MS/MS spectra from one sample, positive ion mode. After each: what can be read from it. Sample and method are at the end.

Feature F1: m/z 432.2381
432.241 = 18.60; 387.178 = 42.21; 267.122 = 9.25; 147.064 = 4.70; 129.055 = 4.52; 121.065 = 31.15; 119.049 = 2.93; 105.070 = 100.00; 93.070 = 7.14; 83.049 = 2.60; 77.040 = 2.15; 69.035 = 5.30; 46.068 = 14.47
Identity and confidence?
Ion formula probably C24H34NO6+. (p = 0.85). Retention time: 331 s.
Fragment ions: m/z 69.035 C4H5O+ | m/z 93.070 C7H9+ | m/z 105.070 C8H9+ | m/z 121.065 C8H9O+ | m/z 129.055 C6H9O3+ | m/z 147.064 C6H11O4+ | m/z 267.122 C14H19O5+ (C10H15NO lost) | m/z 387.178 C22H27O6+ (C2H7N lost) | m/z 432.241 C24H34NO6+ (precursor)

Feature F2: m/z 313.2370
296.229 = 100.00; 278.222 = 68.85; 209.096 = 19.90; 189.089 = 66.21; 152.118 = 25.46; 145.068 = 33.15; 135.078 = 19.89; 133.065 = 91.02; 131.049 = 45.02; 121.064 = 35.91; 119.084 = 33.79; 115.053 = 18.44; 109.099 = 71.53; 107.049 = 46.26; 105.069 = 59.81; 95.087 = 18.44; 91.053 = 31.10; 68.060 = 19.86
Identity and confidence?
Ion formula probably C18H33O4+. Some main peaks are unassigned, so the spectrum may be mixed. Retention time: 334 s.

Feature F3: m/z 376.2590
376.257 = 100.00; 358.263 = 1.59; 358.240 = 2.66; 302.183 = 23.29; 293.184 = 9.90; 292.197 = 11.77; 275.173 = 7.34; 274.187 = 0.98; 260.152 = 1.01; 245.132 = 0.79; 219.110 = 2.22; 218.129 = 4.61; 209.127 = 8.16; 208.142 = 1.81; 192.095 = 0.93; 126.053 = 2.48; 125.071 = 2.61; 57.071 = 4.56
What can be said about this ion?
Ion formula C21H34N3O3+; adduct and structure open. A better scan would help confirm this. Retention time: 326 s.

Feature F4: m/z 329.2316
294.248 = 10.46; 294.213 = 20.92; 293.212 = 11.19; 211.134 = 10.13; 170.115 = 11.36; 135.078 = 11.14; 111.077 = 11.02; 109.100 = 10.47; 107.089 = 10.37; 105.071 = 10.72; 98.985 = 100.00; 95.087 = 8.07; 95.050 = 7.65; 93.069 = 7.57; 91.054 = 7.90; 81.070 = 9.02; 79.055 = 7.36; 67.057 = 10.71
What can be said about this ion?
Losses from the precursor: 2 H2O to 293.212. Small ions: 95.087 C7H11+, 95.050 C6H7O+, 81.070 C6H9+, 79.055 C6H7+. Retention time: 323 s.

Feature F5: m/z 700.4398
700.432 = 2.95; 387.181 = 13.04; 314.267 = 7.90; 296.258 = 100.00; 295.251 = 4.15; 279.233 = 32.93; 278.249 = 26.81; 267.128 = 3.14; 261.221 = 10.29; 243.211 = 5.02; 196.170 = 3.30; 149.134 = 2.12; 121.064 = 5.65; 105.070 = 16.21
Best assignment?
Tentative formulas, best first: C33H67NO12P+ (91% of fragment height). Small ions: 105.070 C8H9+. Retention time: 329 s.

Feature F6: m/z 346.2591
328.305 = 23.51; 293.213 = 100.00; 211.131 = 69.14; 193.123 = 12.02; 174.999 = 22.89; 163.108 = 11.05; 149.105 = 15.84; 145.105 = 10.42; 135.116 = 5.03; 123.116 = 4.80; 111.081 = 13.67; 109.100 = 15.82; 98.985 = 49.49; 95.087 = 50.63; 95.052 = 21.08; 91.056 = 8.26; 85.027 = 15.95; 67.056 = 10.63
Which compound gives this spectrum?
Ion formula probably C18H36NO5+. Some main peaks are unassigned, so the spectrum may be mixed. Retention time: 323 s.

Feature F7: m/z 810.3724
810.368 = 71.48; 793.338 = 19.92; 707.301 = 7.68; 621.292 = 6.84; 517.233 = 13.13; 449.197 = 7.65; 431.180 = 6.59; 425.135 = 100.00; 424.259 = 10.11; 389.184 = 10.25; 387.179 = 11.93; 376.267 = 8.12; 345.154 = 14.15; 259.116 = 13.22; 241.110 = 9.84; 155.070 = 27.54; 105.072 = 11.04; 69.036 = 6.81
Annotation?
Tentatively CC(O)CC(=O)OC(C)CC(=O)OC(C)CC(=O)OC(C)CC(=O)OC(C)CC(=O)OC(C)CC(=O)OC(C)CC(=O)OC(C)CC(=O)OC(C)CC(=O)O (C36H56O19, [M+NH4]+). A better scan would help confirm this. (p = 0.69). Retention time: 327 s.
Fragment ions: m/z 155.070 C8H11O3+ | m/z 259.116 C12H19O6+ | m/z 345.154 C16H25O8+ | m/z 376.267 C19H38NO6+ | m/z 387.179 C22H27O6+ | m/z 431.180 C34H23+ | m/z 621.292 C25H49O17+ (C11H11NO2 lost) | m/z 810.368 C36H60NO19+ (precursor)
Possible structures for C36H56O19 [M+NH4]+ (probability): CC(O)CC(=O)OC(C)CC(=O)OC(C)CC(=O)OC(C)CC(=O)OC(C)CC(=O)OC(C)CC(=O)OC(C)CC(=O)OC(C)CC(=O)OC(C)CC(=O)O: 0.69 | not listed: 0.31

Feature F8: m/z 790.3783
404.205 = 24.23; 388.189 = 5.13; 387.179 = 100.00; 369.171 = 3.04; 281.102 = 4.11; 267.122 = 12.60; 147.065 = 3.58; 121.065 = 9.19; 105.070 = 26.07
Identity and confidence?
C44H56NO12+; most likely C22H26O6 as [2M+NH4]+. No structure assigned. Another ion of the same compound would help confirm this. (p = 0.79). Retention time: 325 s.
Fragment ions: m/z 105.070 C8H9+ | m/z 121.065 C8H9O+ | m/z 267.122 C14H19O5+ | m/z 281.102 C14H17O6+ | m/z 387.179 C22H27O6+ | m/z 388.189 C25H26NO3+ | m/z 404.205 C22H30NO6+

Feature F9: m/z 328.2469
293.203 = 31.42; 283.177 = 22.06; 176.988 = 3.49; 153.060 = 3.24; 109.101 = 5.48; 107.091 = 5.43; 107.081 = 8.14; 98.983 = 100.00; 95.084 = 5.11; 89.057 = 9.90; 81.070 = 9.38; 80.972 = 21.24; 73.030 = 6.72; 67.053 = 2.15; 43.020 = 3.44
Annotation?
Ion formula probably C18H34NO4+. A better scan would help confirm this. Some main peaks are unassigned, so the spectrum may be mixed. Retention time: 334 s.

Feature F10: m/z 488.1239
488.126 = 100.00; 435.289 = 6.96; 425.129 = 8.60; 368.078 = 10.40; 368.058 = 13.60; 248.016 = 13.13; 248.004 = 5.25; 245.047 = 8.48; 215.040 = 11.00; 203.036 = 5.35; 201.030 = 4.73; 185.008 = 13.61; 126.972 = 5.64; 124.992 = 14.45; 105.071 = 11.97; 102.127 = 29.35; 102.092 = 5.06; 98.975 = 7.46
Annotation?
Tentative formulas, best first: C20H26NO11S+ (92% of fragment height). Small ions: 105.071 C8H9+, 102.127 C6H16N+, 102.092 C5H12NO+. Retention time: 330 s.

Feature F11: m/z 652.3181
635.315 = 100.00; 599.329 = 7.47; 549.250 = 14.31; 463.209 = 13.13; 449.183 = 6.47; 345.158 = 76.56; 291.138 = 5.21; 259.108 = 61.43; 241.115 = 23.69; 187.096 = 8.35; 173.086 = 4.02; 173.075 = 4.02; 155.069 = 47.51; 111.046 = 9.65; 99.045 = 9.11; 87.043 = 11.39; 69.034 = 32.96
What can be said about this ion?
Ion formula probably C29H50NO15+. Likely class: Carboxylic acids and derivatives. A better scan would help confirm this. (p = 0.77). Retention time: 320 s.
Fragment ions: m/z 69.034 C4H5O+ | m/z 87.043 C4H7O2+ | m/z 99.045 C5H7O2+ | m/z 155.069 C8H11O3+ | m/z 187.096 C9H15O4+ | m/z 291.138 C20H19O2+ | m/z 449.183 C16H33O14+ | m/z 549.250 C25H41O13+ (C4H9NO2 lost)

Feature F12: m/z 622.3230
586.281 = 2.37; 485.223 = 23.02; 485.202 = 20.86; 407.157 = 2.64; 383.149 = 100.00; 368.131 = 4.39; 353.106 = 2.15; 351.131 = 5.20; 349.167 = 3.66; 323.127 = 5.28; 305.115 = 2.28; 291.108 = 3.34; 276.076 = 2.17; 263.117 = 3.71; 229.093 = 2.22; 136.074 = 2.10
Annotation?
Ion formula probably C32H48NO11+. Some main peaks are unassigned, so the spectrum may be mixed. Retention time: 331 s.

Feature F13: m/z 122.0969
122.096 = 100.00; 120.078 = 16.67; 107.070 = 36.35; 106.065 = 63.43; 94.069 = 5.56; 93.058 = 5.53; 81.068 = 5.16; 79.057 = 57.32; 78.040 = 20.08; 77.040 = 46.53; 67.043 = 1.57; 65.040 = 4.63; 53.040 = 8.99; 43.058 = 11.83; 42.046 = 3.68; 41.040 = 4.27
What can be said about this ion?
Ion formula C8H12N+; adduct and structure open. A better scan would help confirm this. Retention time: 332 s.

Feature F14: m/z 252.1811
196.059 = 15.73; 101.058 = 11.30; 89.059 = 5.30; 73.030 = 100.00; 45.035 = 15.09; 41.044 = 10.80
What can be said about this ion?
Tentatively 2-[2-(2-butoxyethoxy)ethoxy]ethyl formate, CCCCOCCOCCOCCOC=O (C11H22O5, [M+NH4]+). Likely class: Carboxylic acids and derivatives. A better scan would help confirm this. (p = 0.65). Retention time: 334 s.
Fragment ions: m/z 73.030 C3H5O2+ (C8H21NO3 lost) | m/z 89.059 C4H9O2+ (C7H17NO3 lost) | m/z 101.058 C5H9O2+ (C6H17NO3 lost)
Possible structures for C11H22O5 [M+NH4]+ (probability): 2-[2-(2-butoxyethoxy)ethoxy]ethyl formate, CCCCOCCOCCOCCOC=O: 0.65 | not listed: 0.35

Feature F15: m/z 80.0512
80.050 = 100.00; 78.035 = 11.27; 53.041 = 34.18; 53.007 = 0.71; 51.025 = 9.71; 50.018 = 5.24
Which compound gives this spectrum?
Ion formula C5H6N+; adduct and structure open. Retention time: 333 s.

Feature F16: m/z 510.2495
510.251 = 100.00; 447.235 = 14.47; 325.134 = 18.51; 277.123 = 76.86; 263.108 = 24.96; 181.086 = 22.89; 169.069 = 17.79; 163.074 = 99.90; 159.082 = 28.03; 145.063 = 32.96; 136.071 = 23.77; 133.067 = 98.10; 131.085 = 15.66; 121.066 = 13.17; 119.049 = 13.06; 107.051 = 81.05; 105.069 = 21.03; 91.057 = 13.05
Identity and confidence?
C29H36NO7+; most likely C29H32O7 as [M+NH4]+. No structure assigned. Likely class: Benzene and substituted derivatives. A better scan would help confirm this. (p = 0.83). Retention time: 334 s.
Fragment ions: m/z 105.069 C8H9+ | m/z 119.049 C8H7O+ | m/z 121.066 C8H9O+ | m/z 131.085 C10H11+ | m/z 163.074 C10H11O2+ | m/z 169.069 C5H13O6+ | m/z 181.086 C10H13O3+ | m/z 263.108 C18H15O2+ | m/z 277.123 C19H17O2+ | m/z 510.251 C29H36NO7+ (precursor)

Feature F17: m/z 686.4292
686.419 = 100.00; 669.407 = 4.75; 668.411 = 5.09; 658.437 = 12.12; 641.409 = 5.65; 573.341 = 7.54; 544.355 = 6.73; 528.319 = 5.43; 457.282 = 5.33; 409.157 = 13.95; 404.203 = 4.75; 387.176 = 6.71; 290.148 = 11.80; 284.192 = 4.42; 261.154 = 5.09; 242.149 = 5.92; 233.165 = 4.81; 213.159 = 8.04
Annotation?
Losses from the precursor: NH3 to 669.407, CO to 658.437, CH3NO to 641.409. Retention time: 330 s.

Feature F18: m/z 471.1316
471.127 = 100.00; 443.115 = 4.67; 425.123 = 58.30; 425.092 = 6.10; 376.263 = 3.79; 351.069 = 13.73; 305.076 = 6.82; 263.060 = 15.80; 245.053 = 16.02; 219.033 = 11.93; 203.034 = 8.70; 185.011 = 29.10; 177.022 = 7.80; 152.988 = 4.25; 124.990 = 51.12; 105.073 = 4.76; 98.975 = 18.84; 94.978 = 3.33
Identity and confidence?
Tentative formulas, best first: C24H24ClN2O6+ (88% of fragment height). Losses from the precursor: C2H6O to 425.092. Retention time: 325 s.

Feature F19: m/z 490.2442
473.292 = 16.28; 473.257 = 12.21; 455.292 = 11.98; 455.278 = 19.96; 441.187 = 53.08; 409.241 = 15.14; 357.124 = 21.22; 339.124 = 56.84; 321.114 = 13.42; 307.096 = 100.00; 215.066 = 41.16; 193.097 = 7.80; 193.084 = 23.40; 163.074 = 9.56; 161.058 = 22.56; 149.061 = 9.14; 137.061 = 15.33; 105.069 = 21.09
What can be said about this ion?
Ion formula C26H36NO8+; adduct and structure open. A better scan would help confirm this. Some main peaks are unassigned, so the spectrum may be mixed. Retention time: 332 s.

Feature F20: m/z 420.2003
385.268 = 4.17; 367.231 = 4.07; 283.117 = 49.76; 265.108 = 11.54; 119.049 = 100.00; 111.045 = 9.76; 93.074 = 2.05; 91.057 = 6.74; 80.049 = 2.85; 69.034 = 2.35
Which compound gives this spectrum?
C22H30NO7+; most likely C22H26O7 as [M+NH4]+. No structure assigned. (p = 0.89). Retention time: 319 s.
Fragment ions: m/z 111.045 C6H7O2+ | m/z 119.049 C8H7O+ | m/z 265.108 C14H17O5+ (C8H13NO2 lost) | m/z 283.117 C14H19O6+ (C8H11NO lost)

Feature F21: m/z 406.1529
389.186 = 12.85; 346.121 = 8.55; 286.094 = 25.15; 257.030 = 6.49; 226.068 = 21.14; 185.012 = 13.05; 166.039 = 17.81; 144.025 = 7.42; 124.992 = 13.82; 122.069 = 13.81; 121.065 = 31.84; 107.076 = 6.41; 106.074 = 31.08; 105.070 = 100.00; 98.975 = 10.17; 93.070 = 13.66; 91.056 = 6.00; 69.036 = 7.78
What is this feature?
Small ions: 105.070 C8H9+, 93.070 C7H9+. Retention time: 325 s.

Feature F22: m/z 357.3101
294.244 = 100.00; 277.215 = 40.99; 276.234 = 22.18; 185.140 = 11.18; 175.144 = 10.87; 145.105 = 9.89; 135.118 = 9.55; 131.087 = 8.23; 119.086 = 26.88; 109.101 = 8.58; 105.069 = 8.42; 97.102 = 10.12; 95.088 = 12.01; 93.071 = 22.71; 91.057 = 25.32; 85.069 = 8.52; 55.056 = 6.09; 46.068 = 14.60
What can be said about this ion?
Tentative formulas, best first: C20H41N2O3+ (58% of fragment height). Small ions: 135.118 C10H15+, 119.086 C9H11+, 109.101 C8H13+, 97.102 C7H13+, 93.071 C7H9+. Retention time: 319 s.

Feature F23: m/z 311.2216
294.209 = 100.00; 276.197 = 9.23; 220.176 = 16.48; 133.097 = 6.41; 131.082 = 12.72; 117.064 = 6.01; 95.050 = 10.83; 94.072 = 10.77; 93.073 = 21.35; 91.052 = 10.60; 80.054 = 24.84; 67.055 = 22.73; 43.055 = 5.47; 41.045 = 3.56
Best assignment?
Ion formula C18H31O4+; adduct and structure open. A better scan would help confirm this. Some main peaks are unassigned, so the spectrum may be mixed. Retention time: 320 s.

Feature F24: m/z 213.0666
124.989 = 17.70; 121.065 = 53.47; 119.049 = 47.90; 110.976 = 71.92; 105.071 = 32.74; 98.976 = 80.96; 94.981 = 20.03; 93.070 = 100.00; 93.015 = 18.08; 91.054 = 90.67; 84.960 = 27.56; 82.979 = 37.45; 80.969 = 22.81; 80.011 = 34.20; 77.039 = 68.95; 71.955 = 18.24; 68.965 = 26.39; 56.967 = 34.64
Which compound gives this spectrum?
Small ions: 105.071 C8H9+, 93.070 C7H9+, 91.054 C7H7+, 77.039 C6H5+. Retention time: 325 s.

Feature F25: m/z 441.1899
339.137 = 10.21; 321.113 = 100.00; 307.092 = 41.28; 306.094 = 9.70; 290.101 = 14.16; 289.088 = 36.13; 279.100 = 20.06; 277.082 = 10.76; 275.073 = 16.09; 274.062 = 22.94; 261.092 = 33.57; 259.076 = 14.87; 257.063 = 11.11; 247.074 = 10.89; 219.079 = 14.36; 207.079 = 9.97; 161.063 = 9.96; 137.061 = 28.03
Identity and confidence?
Ion formula probably C25H29O7+. A better scan would help confirm this. (p = 0.81). Retention time: 329 s.
Fragment ions: m/z 207.079 C15H11O+ | m/z 219.079 C16H11O+ | m/z 247.074 C17H11O2+ (C8H18O5 lost) | m/z 257.063 C11H13O7+ (C14H16 lost) | m/z 261.092 C18H13O2+ (C7H16O5 lost) | m/z 279.100 C18H15O3+ (C7H14O4 lost) | m/z 321.113 C20H17O4+ (C5H12O3 lost) | m/z 339.137 C24H19O2+ (CH10O5 lost)
Possible structures for C25H28O7 [M+H]+ (probability): COc1cc(C2Oc3c(OC)cc(C=CC=O)cc3C2COC(=O)CC(C)C)ccc1O: 0.23 | not listed: 0.77

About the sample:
Source given for the study: unidentified soil organisms
Instrument: TripleTOF 5600
Study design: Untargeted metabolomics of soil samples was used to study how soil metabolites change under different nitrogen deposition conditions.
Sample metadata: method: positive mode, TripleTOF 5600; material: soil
Title: Nitrogen deposition soil samples
